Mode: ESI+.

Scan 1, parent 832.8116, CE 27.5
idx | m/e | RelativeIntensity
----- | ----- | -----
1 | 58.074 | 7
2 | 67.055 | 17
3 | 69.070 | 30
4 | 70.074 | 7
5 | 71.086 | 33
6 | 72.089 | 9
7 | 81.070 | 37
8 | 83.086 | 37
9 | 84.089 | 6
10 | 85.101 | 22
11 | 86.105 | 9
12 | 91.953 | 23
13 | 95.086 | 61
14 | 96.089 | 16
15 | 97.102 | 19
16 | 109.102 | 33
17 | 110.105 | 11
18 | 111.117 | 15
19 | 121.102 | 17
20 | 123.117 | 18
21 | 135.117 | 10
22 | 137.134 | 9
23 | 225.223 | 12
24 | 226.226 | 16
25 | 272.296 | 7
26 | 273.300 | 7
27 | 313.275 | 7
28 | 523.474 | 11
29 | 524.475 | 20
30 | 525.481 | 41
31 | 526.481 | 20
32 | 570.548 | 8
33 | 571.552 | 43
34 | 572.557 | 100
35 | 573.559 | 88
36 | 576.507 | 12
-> Low-mass fragments fit 137.134 C10H17+, 135.117 C10H15+, 123.117 C9H15+, 121.102 C9H13+, 111.117 C8H15+, 109.102 C8H13+, 97.102 C7H13+, 95.086 C7H11+, 85.101 C6H13+, 83.086 C6H11+, 81.070 C6H9+, 71.086 C5H11+, 69.070 C5H9+, 67.055 C5H7+. Retention time: 20.8 min.

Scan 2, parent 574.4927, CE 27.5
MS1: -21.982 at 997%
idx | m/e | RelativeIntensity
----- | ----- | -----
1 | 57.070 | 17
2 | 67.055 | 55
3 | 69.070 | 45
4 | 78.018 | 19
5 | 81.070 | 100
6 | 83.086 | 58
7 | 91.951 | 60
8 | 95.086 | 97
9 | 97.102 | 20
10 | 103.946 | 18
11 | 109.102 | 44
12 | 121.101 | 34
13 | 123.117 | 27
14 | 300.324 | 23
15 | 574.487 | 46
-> Low-mass fragments fit 123.117 C9H15+, 109.102 C8H13+, 97.102 C7H13+, 95.086 C7H11+, 83.086 C6H11+, 81.070 C6H9+, 69.070 C5H9+, 67.055 C5H7+, 57.070 C4H9+. Retention time: 20.8 min.

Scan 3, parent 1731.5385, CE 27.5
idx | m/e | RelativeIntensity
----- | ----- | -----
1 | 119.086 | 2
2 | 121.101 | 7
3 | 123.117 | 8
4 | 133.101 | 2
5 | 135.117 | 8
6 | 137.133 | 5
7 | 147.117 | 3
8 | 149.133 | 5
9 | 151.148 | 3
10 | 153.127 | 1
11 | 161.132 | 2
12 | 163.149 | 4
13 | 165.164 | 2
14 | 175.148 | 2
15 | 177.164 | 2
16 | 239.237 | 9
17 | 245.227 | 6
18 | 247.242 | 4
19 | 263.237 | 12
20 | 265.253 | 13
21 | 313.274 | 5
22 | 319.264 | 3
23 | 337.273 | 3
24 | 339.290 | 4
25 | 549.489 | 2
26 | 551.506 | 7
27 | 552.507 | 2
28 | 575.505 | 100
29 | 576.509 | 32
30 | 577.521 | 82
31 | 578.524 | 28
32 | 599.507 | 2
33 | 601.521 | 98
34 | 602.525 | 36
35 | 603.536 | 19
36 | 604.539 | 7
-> Composition C110H204NO12+; not identified further. This ion alone may not settle the call. Some main peaks are unassigned, so the spectrum may be mixed. Retention time: 20.8 min.

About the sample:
Organism or sample type: Mus musculus
Acquired on: Thermo Q Exactive Orbitrap
Material: blood plasma
Treatment: vehicle
Medium: high-fat diet
Sample metadata: sample source: Plasma
Dataset: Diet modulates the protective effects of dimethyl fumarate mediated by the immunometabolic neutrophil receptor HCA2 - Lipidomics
